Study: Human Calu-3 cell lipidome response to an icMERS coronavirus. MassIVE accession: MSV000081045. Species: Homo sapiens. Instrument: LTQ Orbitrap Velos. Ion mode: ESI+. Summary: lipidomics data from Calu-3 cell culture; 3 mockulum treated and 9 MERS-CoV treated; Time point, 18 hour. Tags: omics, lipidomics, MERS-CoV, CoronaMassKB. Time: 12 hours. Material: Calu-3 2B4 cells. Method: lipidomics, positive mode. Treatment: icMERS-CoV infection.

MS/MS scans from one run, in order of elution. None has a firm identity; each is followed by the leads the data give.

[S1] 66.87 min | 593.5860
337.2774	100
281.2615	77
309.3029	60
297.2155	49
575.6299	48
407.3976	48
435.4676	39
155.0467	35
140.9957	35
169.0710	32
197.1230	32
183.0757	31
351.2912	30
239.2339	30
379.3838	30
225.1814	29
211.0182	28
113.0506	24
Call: Best ion formula, uncertain: C39H77O3+. This scan alone may not settle the call. Some main peaks are unassigned, so the spectrum may be mixed.

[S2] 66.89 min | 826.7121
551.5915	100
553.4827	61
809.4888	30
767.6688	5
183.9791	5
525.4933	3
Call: Ion formula C49H96NO8+; adduct and structure open. This scan alone may not settle the call. Some main peaks are unassigned, so the spectrum may be mixed.

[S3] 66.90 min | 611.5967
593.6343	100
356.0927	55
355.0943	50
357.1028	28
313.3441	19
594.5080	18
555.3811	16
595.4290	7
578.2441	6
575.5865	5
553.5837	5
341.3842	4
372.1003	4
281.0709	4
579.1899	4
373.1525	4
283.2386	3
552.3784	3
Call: Best ion formula, uncertain: C39H79O4+. This scan alone may not settle the call. Some main peaks are unassigned, so the spectrum may be mixed.

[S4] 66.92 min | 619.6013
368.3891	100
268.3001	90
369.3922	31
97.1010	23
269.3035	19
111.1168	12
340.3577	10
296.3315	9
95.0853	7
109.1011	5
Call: Fragments with one fitting formula: 111.1168 C8H15+, 97.1010 C7H13+, 95.0853 C7H11+.

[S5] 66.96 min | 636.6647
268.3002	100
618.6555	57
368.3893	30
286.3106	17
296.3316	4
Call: [M+H]+ of C42H85NO2; a weak lead is N-[(2S,3R)-3-hydroxyoctadecan-2-yl]tetracosanamide, CCCCCCCCCCCCCCCCCCCCCCCC(=O)NC(C)C(O)CCCCCCCCCCCCCCC or something close to it. Confidence 0.53.
Chance of each structure for C42H85NO2 [M+H]+: 53% N-[(2S,3R)-3-hydroxyoctadecan-2-yl]tetracosanamide, CCCCCCCCCCCCCCCCCCCCCCCC(=O)NC(C)C(O)CCCCCCCCCCCCCCC; 5% N-(1-hydroxyoctadecan-2-yl)tetracosanamide, CCCCCCCCCCCCCCCCCCCCCCCC(=O)NC(CO)CCCCCCCCCCCCCCCC; 42% not listed
Peak assignments: 618.6555: C42H84NO+ loss of H2O; 368.3893: C24H50NO+; 296.3316: C20H42N+; 286.3106: C18H40NO+; 268.3002: C18H38N+

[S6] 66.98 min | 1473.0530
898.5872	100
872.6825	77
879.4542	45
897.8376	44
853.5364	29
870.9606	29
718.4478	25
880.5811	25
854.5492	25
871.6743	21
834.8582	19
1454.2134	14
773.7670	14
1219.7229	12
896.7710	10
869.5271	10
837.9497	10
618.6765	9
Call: Best ion formula, uncertain: C81H152NO17P2+. Some main peaks are unassigned, so the spectrum may be mixed.

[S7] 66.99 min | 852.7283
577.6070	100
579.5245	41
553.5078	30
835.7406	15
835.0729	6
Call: Best ion formula, uncertain: C51H98NO8+. This scan alone may not settle the call. Some main peaks are unassigned, so the spectrum may be mixed.

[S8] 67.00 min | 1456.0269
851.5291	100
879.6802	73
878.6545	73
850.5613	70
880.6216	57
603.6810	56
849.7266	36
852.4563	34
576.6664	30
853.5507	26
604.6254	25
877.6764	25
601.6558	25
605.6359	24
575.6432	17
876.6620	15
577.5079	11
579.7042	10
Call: Best ion formula, uncertain: C81H149O17P2+. Another ion of the same compound would help confirm this. Some main peaks are unassigned, so the spectrum may be mixed.

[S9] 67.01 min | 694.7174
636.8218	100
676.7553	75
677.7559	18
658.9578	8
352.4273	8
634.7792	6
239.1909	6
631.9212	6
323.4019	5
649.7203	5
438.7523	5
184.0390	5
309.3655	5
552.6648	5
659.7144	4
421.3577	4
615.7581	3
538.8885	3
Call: Likely inorganic or metal-containing ion. Confidence 0.65.

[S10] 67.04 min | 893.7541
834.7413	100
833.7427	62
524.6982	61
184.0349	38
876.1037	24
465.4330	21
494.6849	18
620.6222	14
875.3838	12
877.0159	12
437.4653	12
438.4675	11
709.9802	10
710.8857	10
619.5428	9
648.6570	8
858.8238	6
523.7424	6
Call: Best ion formula, uncertain: C53H101N2O8+. Another ion of the same compound would help confirm this.

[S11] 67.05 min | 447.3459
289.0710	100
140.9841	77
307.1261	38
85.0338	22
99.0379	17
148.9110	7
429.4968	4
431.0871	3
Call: Best ion formula, uncertain: C28H47O4+. This scan alone may not settle the call. Some main peaks are unassigned, so the spectrum may be mixed.

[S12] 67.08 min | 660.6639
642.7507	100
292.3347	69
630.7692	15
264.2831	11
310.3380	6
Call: Ion formula C44H86NO2+; adduct and structure open. This scan alone may not settle the call. Some main peaks are unassigned, so the spectrum may be mixed.

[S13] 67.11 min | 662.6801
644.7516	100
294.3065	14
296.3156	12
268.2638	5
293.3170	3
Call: Best ion formula, uncertain: C44H88NO2+. Some main peaks are unassigned, so the spectrum may be mixed.

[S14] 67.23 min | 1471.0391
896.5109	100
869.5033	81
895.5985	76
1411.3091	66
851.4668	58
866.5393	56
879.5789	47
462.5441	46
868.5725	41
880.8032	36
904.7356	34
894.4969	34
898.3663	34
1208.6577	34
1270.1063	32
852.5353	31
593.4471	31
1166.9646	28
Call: Best ion formula, uncertain: C81H150NO17P2+. Some main peaks are unassigned, so the spectrum may be mixed.

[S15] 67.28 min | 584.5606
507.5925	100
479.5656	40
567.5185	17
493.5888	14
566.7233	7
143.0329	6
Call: Best ion formula, uncertain: C36H74NO4+. Some main peaks are unassigned, so the spectrum may be mixed.

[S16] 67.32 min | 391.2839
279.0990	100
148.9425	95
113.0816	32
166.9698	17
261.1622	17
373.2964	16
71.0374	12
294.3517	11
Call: Best ion formula, uncertain: C24H39O4+. This scan alone may not settle the call. Some main peaks are unassigned, so the spectrum may be mixed.

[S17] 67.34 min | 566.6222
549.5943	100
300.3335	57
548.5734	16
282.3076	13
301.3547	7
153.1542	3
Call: Best ion formula, uncertain: C38H80NO+.

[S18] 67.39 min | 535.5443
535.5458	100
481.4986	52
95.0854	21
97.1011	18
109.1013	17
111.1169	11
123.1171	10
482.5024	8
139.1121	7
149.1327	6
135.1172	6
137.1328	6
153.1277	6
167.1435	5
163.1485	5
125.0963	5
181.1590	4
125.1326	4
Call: Likely inorganic or metal-containing ion. This scan alone may not settle the call. Confidence 0.78.

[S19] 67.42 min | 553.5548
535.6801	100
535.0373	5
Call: Best ion formula, uncertain: C36H73O3+. Another ion of the same compound would help confirm this. Some main peaks are unassigned, so the spectrum may be mixed.

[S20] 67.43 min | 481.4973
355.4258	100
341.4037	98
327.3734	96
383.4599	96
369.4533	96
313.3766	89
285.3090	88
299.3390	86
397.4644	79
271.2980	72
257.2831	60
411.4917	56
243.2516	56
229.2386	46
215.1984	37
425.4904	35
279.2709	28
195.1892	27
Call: Best ion formula, uncertain: C32H65O2+. This scan alone may not settle the call. Some main peaks are unassigned, so the spectrum may be mixed.

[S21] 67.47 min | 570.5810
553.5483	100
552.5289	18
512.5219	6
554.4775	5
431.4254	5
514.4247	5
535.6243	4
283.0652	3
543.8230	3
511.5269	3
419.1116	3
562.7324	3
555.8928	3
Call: Best ion formula, uncertain: C36H76NO3+. This scan alone may not settle the call.

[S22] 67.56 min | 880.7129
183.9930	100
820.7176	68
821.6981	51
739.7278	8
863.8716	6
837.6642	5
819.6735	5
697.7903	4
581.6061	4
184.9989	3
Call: A weak lead: PC O-42:1, C50H100NO7P, [M+Na]+. Another ion of the same compound would help confirm this. Confidence 0.66.
Peak assignments: 820.7176: C47H99NO7P+ loss of C3HNa; 739.7278: C49H96NaO2+ loss of CH4NO5P

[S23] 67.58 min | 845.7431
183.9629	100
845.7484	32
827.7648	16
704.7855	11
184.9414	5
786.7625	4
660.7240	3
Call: Best ion formula, uncertain: C49H102N2O6P+. This scan alone may not settle the call. Some main peaks are unassigned, so the spectrum may be mixed.

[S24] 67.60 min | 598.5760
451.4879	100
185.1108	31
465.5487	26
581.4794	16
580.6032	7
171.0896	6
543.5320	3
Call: Best ion formula, uncertain: C37H76NO4+. Confidence 0.61.
Peak assignments: 451.4879: C31H63O+ loss of C6H13NO3

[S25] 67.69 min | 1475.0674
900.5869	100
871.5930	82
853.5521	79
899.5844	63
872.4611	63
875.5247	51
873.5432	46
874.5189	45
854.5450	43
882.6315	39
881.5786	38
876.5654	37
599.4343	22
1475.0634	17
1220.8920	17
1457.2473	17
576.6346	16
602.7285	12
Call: Best ion formula, uncertain: C81H154NO17P2+. This scan alone may not settle the call. Some main peaks are unassigned, so the spectrum may be mixed.
